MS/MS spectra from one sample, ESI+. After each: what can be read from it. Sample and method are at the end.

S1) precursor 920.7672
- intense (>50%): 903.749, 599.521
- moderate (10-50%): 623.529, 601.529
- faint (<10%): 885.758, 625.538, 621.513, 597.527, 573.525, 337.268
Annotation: Composition C59H102NO6+; not identified further. This scan alone may not settle the call. It comes off at 26.7 min.

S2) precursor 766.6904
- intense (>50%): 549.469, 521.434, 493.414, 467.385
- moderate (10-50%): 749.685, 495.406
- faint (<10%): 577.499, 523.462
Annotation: Best ion formula, uncertain: C47H92NO6+. Much of the strong signal is not assigned to this ion. It comes off at 26.6 min.

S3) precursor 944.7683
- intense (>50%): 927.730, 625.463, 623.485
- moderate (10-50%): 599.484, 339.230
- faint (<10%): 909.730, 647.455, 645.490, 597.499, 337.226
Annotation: Best ion formula, uncertain: C61H102NO6+. It comes off at 26.6 min.

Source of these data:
Sample origin: Homo sapiens
Acquired on: LTQ Velos ETD
Method: LC-MS/MS lipidomics positive mode
Clinical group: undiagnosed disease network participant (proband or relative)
Material: blood plasma
Data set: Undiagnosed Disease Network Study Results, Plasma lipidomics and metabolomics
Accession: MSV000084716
